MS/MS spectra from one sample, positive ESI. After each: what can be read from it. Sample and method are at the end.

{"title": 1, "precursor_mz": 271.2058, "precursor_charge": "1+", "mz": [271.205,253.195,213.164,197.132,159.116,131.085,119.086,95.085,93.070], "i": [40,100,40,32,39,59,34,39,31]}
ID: Tentatively androstanedione, CC12CCC3C(CCC4CC(=O)CCC43C)C1CCC2=O (C19H28O2, [M+H-H2O]+). Observed at 477 s.
Peak formulas, by exact mass: 93.070 = C7H9+; 95.085 = C7H11+; 119.086 = C9H11+; 131.085 = C10H11+; 159.116 = C12H15+; 197.132 = C15H17+; 213.164 = C16H21+; 253.195 = C19H25+; 271.205 = precursor
Ranked candidates: androstanedione, CC12CCC3C(CCC4CC(=O)CCC43C)C1CCC2=O as [M+H-H2O]+: 0.55; CC12CCC3C(C=CC4=CCCCC43C)C1CCC2=O as [M+H]+: 0.08; CC12C=CC=C1C1CCC3CC(=O)CCC3(C)C1CC2 as [M+H]+: 0.05; CC1=CC2=CCC3C(CCC4(C)C(=O)CCC34)C2CC1 as [M+H]+: 0.04; something else: 0.28

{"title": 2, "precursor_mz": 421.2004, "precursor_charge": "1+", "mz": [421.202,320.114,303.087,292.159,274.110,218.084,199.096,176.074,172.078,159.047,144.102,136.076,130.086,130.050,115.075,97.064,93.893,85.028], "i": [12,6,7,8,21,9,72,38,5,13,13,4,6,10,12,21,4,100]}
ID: Ion C18H33N2O7S+, likely [M+H]+ of C18H32N2O7S; structure open. Likely class: Carboxylic acids and derivatives. Observed at 480 s.
Peak formulas, by exact mass: 85.028 = C4H5O2+; 97.064 = C6H9O+; 115.075 = C6H11O2+; 130.050 = C5H8NO3+; 130.086 = C6H12NO2+; 144.102 = C7H14NO2+; 159.047 = C7H11O2S+; 172.078 = C8H14NOS+; 176.074 = C7H14NO2S+; 199.096 = C10H15O4+; 218.084 = C9H16NO3S+; 274.110 = C12H20NO4S+; 320.114 = C13H22NO6S+; 421.202 = precursor
Ranked candidates for C18H32N2O7S [M+H]+: CCCC(CC(=O)OC(CC(=O)[O-])C[N+](C)(C)C)SCC(NC(C)=O)C(=O)O (in silico): 0.18; something else: 0.82

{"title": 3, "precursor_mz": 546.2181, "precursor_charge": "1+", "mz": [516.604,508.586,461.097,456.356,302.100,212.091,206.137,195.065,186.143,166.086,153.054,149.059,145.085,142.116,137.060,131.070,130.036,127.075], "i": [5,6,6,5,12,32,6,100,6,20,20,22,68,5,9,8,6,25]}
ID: Ion C24H36NO13+, likely [M+H]+ of C24H35NO13; structure open. Observed at 486 s.
Peak formulas, by exact mass: 127.075 = C7H11O2+; 131.070 = C6H11O3+; 137.060 = C8H9O2+; 145.085 = C7H13O3+; 149.059 = C9H9O2+; 153.054 = C8H9O3+; 166.086 = C9H12NO2+; 195.065 = C10H11O4+; 206.137 = C9H20NO4+; 212.091 = C10H14NO4+

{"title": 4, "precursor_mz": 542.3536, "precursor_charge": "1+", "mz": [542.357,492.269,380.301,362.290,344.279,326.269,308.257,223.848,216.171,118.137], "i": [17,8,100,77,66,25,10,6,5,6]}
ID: Ion formula C25H52NO11+; adduct and structure open. Observed at 487 s.

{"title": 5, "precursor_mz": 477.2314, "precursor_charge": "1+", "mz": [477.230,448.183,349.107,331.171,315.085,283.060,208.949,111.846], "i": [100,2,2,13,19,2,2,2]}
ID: Ion formula C20H38NaO11+; adduct and structure open. This scan alone may not settle the call. Observed at 488 s.

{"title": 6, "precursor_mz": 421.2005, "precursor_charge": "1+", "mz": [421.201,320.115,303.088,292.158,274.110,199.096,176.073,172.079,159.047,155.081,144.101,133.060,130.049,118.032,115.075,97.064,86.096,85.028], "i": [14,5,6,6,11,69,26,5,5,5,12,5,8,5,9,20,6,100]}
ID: Ion C18H33N2O7S+, likely [M+H]+ of C18H32N2O7S; structure open. Likely class: Carboxylic acids and derivatives. Observed at 489 s.
Peak formulas, by exact mass: 85.028 = C4H5O2+; 86.096 = C5H12N+; 97.064 = C6H9O+; 115.075 = C6H11O2+; 118.032 = C4H8NOS+; 130.049 = C5H8NO3+; 133.060 = C4H9N2O3+; 144.101 = C7H14NO2+; 155.081 = C7H11N2O2+; 159.047 = C7H11O2S+; 172.079 = C8H14NOS+; 176.073 = C7H14NO2S+; 199.096 = C10H15O4+; 274.110 = C12H20NO4S+; 303.088 = C13H19O6S+; 320.115 = C13H22NO6S+; 421.201 = precursor
Ranked candidates for C18H32N2O7S [M+H]+: CCCC(CC(=O)OC(CC(=O)[O-])C[N+](C)(C)C)SCC(NC(C)=O)C(=O)O (in silico): 0.18; something else: 0.82

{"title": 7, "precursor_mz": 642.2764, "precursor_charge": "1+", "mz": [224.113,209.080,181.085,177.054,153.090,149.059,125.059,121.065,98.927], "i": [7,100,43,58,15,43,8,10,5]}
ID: Ion C30H44NO14+, likely [M+NH4]+ of C30H40O14; structure open. Observed at 489 s.
Peak formulas, by exact mass: 121.065 = C8H9O+; 125.059 = C7H9O2+; 149.059 = C9H9O2+; 153.090 = C9H13O2+; 177.054 = C10H9O3+; 181.085 = C10H13O3+; 209.080 = C11H13O4+

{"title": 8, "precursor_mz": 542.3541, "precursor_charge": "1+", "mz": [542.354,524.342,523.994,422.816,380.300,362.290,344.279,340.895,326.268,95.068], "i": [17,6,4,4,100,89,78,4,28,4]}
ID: Ion formula C25H52NO11+; adduct and structure open. Observed at 491 s.

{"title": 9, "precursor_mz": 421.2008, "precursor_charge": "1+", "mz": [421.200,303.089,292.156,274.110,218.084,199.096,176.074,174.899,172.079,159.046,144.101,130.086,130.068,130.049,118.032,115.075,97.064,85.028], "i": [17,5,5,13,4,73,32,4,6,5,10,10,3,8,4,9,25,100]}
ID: Ion C18H33N2O7S+, likely [M+H]+ of C18H32N2O7S; structure open. Likely class: Carboxylic acids and derivatives. Observed at 493 s.
Peak formulas, by exact mass: 85.028 = C4H5O2+; 97.064 = C6H9O+; 115.075 = C6H11O2+; 130.049 = C5H8NO3+; 130.086 = C6H12NO2+; 144.101 = C7H14NO2+; 159.046 = C7H11O2S+; 172.079 = C8H14NOS+; 176.074 = C7H14NO2S+; 199.096 = C10H15O4+; 218.084 = C9H16NO3S+; 274.110 = C12H20NO4S+; 292.156 = C13H26NO4S+; 303.089 = C13H19O6S+; 421.200 = precursor
Ranked candidates for C18H32N2O7S [M+H]+: CCCC(CC(=O)OC(CC(=O)[O-])C[N+](C)(C)C)SCC(NC(C)=O)C(=O)O (in silico): 0.18; something else: 0.82

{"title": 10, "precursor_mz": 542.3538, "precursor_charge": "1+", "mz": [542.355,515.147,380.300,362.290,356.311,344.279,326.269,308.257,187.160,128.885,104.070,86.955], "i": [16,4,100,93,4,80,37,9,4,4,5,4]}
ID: Ion formula C25H52NO11+; adduct and structure open. Observed at 494 s.

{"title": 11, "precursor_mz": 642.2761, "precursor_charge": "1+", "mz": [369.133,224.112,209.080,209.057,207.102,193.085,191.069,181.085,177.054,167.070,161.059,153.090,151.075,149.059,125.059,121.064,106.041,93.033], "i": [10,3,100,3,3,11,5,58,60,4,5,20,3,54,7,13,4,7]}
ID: Ion C30H44NO14+, likely [M+NH4]+ of C30H40O14; structure open. Observed at 496 s.
Peak formulas, by exact mass: 93.033 = C6H5O+; 121.064 = C8H9O+; 125.059 = C7H9O2+; 149.059 = C9H9O2+; 153.090 = C9H13O2+; 161.059 = C10H9O2+; 167.070 = C9H11O3+; 177.054 = C10H9O3+; 181.085 = C10H13O3+; 191.069 = C11H11O3+; 193.085 = C11H13O3+; 209.080 = C11H13O4+

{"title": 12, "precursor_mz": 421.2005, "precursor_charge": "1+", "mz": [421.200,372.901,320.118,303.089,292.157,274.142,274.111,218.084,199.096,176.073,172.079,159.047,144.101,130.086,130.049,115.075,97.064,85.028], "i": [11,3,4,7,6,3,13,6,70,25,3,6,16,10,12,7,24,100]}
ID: Ion C18H33N2O7S+, likely [M+H]+ of C18H32N2O7S; structure open. Likely class: Carboxylic acids and derivatives. Observed at 496 s.
Peak formulas, by exact mass: 85.028 = C4H5O2+; 97.064 = C6H9O+; 115.075 = C6H11O2+; 130.049 = C5H8NO3+; 130.086 = C6H12NO2+; 144.101 = C7H14NO2+; 159.047 = C7H11O2S+; 176.073 = C7H14NO2S+; 199.096 = C10H15O4+; 218.084 = C9H16NO3S+; 292.157 = C13H26NO4S+; 303.089 = C13H19O6S+; 421.200 = precursor
Ranked candidates for C18H32N2O7S [M+H]+: CCCC(CC(=O)OC(CC(=O)[O-])C[N+](C)(C)C)SCC(NC(C)=O)C(=O)O (in silico): 0.18; something else: 0.82

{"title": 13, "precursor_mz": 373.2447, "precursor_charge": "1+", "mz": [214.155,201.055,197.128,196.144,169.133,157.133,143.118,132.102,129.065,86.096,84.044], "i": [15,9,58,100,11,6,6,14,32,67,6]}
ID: Tentatively Gln-Leu-Ile, CCC(C)C(NC(=O)C(CC(C)C)NC(=O)C(N)CCC(N)=O)C(=O)O or a related isomer (C17H32N4O5, [M+H]+). Observed at 497 s.
Peak formulas, by exact mass: 84.044 = C4H6NO+; 86.096 = C5H12N+; 129.065 = C5H9N2O2+; 132.102 = C6H14NO2+; 143.118 = C7H15N2O+; 157.133 = C8H17N2O+; 169.133 = C9H17N2O+; 196.144 = C10H18N3O+; 197.128 = C10H17N2O2+; 201.055 = C12H9O3+; 214.155 = C10H20N3O2+
Ranked candidates for C17H32N4O5 [M+H]+: Gln-Ile-Leu, CCC(C)C(NC(=O)C(N)CCC(N)=O)C(=O)NC(CC(C)C)C(=O)O: 0.13; Gln-Leu-Leu, CC(C)CC(NC(=O)C(CC(C)C)NC(=O)C(N)CCC(N)=O)C(=O)O: 0.12; Gln-Leu-Ile, CCC(C)C(NC(=O)C(CC(C)C)NC(=O)C(N)CCC(N)=O)C(=O)O: 0.08; Gln-Ile-Ile, CCC(C)C(NC(=O)C(NC(=O)C(N)CCC(N)=O)C(C)CC)C(=O)O: 0.06; something else: 0.61

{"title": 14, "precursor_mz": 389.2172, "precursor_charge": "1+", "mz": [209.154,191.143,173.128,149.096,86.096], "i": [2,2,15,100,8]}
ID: Ion C19H33O8+, likely [M+H]+ of C19H32O8; structure open. This scan alone may not settle the call. Observed at 502 s.
Peak formulas, by exact mass: 149.096 = C10H13O+

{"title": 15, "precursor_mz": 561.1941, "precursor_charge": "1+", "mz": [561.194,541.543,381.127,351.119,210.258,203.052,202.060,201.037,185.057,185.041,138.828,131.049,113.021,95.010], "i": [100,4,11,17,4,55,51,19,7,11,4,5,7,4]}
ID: Tentatively COc1cc(C(OC2OC(CO)C(O)C(O)C2O)C(CO)Oc2ccc(C=CCO)cc2OC)ccc1O or a related isomer (C26H34O12, [M+Na]+). Observed at 506 s.
Peak formulas, by exact mass: 95.010 = C3H4NaO2+; 113.021 = C3H6NaO3+; 131.049 = C9H7O+; 185.041 = C6H10NaO5+; 185.057 = C10H10NaO2+; 201.037 = C6H10NaO6+; 202.060 = C10H11NaO3+•; 203.052 = C6H12NaO6+; 351.119 = C19H20NaO5+; 561.194 = precursor
Ranked candidates for C26H34O12 [M+Na]+: COc1cc(C(OC2OC(CO)C(O)C(O)C2O)C(CO)Oc2ccc(C=CCO)cc2OC)ccc1O: 0.23; COc1ccc(C(OC2OC(CO)C(O)C(O)C2O)C(CO)Oc2ccc(C=CCO)cc2OC)cc1O: 0.10; Citrusin A, COc1cc(C=CCO)ccc1OC(CO)C(O)c1ccc(OC2OC(CO)C(O)C(O)C2O)c(OC)c1: 0.06; COc1cc(C(O)C(COC2OC(CO)C(O)C(O)C2O)Oc2ccc(C=CCO)cc2OC)ccc1O: 0.05; something else: 0.56

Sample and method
Species: Sorghum bicolor
Acquired on: Orbitrap Fusion
Study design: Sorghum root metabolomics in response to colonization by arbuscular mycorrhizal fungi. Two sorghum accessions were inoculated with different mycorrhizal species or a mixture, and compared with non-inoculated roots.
Strain: accession PI29
Method: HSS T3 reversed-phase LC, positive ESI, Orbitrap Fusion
Material: root
Title: Sorghum Root Metabolomics
